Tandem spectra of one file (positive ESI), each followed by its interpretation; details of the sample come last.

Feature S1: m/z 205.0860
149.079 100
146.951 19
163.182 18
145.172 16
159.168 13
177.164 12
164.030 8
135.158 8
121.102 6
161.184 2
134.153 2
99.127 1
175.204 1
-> Ion formula probably C12H13O3+. A better scan would help confirm this. Some main peaks are unassigned, so the spectrum may be mixed. Retention time: 9.0 min.

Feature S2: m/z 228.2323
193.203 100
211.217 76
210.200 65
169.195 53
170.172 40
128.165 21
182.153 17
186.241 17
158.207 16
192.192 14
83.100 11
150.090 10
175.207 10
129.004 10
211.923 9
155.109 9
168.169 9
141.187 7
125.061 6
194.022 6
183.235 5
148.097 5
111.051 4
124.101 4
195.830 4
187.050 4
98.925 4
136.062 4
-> Ion formula C14H30NO+; adduct and structure open. A better scan would help confirm this. Retention time: 9.1 min.

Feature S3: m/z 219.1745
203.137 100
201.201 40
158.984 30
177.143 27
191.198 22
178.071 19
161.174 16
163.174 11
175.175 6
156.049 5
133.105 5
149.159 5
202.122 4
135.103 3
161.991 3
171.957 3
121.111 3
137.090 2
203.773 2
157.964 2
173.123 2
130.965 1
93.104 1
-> Ion formula probably C15H23O+. A better scan would help confirm this. Some main peaks are unassigned, so the spectrum may be mixed. Retention time: 9.1 min.

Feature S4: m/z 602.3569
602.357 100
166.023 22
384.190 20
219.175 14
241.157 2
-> [M+Na]+ of C34H49N3O5, probably Cn1c(=O)n(Cc2cc(C(C)(C)C)c(O)c(C(C)(C)C)c2)c(=O)n(Cc2cc(C(C)(C)C)c(O)c(C(C)(C)C)c2)c1=O. Class: Benzene and substituted derivatives. Retention time: 9.2 min.
Chance of each structure for C34H49N3O5 [M+Na]+: Cn1c(=O)n(Cc2cc(C(C)(C)C)c(O)c(C(C)(C)C)c2)c(=O)n(Cc2cc(C(C)(C)C)c(O)c(C(C)(C)C)c2)c1=O 77%; not listed 23%

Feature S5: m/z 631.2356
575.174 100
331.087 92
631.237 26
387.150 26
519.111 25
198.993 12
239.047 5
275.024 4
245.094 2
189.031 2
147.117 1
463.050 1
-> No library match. Candidate ion formulas, none certain: C30H40NaO13+ (score 0.55, explains 92%). Top candidate: [M+Na]+ of C30H40O13. Mass differences fit C4H8 to 575.174. Retention time: 9.3 min.

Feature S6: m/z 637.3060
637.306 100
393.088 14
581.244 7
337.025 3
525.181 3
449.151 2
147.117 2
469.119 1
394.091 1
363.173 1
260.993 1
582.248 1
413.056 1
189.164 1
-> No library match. No formula scored well. Mass differences fit C4H8 to 581.244. Fragments with one fitting formula: 147.117 C11H15+. Retention time: 9.5 min.

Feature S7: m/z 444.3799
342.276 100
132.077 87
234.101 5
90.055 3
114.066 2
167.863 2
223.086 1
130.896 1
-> Ion formula probably C24H50N3O4+. A better scan would help confirm this. Retention time: 9.7 min.

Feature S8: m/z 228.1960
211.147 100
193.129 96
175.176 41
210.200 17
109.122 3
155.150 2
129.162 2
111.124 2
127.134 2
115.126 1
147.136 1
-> Ion formula probably C13H26NO2+. A better scan would help confirm this. Some main peaks are unassigned, so the spectrum may be mixed. Retention time: 9.7 min.

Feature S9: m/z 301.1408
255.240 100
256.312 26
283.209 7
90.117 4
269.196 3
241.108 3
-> Ion formula C16H22NaO4+; adduct and structure open. Another ion of the same compound would help confirm this. Retention time: 9.8 min.

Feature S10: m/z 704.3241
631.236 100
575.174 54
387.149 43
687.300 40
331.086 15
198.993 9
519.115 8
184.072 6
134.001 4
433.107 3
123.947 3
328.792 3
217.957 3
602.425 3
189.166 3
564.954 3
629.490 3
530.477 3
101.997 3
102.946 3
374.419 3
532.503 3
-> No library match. No formula scored well. Retention time: 9.9 min.

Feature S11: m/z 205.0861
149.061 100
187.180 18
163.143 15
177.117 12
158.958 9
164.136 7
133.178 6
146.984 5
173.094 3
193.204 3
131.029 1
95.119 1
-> Ion formula probably C12H13O3+. A better scan would help confirm this. Some main peaks are unassigned, so the spectrum may be mixed. Retention time: 10.1 min.

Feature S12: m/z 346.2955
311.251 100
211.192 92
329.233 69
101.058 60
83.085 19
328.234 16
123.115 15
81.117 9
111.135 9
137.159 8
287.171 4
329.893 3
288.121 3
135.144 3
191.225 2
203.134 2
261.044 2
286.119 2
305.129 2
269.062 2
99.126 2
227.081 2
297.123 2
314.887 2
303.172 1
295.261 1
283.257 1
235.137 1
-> Ion formula probably C19H40NO4+. A better scan would help confirm this. Some main peaks are unassigned, so the spectrum may be mixed. Retention time: 10.1 min.

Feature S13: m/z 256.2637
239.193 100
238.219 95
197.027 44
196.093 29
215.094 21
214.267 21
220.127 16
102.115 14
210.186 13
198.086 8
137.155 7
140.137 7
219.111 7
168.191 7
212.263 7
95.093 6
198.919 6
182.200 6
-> Ion formula probably C16H34NO+. A better scan would help confirm this. Retention time: 10.3 min.

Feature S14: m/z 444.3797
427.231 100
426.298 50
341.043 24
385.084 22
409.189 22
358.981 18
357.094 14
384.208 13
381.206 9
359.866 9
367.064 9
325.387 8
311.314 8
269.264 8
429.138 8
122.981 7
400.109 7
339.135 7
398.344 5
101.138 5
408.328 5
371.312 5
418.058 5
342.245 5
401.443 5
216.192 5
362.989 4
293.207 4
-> Likely siloxane background ion. A better scan would help confirm this. Retention time: 10.4 min.

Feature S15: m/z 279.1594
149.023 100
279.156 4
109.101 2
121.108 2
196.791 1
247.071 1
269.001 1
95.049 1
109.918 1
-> Tentatively Dibutyl phthalate, CCCCOC(=O)c1ccccc1C(=O)OCCCC or a related isomer (C16H22O4, [M+H]+). Retention time: 10.5 min.
Chance of each structure for C16H22O4 [M+H]+: Dibutyl phthalate, CCCCOC(=O)c1ccccc1C(=O)OCCCC 52%; Diisobutyl phthalate, CC(C)COC(=O)c1ccccc1C(=O)OCC(C)C 6%; Octyl hydrogen phthalate, CCCCCCCCOC(=O)c1ccccc1C(=O)O 4%; not listed 38%

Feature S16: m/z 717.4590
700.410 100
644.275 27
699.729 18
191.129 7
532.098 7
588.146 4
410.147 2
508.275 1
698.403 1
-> Ion formula probably C42H61N4O6+. A better scan would help confirm this. Some main peaks are unassigned, so the spectrum may be mixed. Retention time: 10.6 min.

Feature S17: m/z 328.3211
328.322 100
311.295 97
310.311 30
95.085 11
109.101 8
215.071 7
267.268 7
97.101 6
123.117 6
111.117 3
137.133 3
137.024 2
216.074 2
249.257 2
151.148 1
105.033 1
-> [M+H]+ of C20H41NO2; probably NAE 18:0, CCCCCCCCCCCCCCCCCC(=O)NCCO or a near isomer. Class: Organonitrogen compounds. Retention time: 10.7 min.
Chance of each structure for C20H41NO2 [M+H]+: NAE 18:0, CCCCCCCCCCCCCCCCCC(=O)NCCO 70%; not listed 30%

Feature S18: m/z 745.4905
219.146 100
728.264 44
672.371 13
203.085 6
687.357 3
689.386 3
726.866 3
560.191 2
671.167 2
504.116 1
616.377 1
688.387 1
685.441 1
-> Ion formula probably C44H65N4O6+. Another ion of the same compound would help confirm this. Retention time: 11.1 min.

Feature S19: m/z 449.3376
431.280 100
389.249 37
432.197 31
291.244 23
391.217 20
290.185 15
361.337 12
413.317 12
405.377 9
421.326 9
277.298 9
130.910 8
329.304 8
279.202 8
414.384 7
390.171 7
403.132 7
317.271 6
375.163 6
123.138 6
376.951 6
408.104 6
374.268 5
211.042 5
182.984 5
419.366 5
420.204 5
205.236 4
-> Ion formula probably C26H45N2O4+. A better scan would help confirm this. Retention time: 11.1 min.

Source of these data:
Organism: Homo sapiens
Instrument: LTQ Velos ETD
Material: cerebrospinal fluid
Clinical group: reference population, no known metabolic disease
Method: LC-MS/MS lipidomics, positive mode
Data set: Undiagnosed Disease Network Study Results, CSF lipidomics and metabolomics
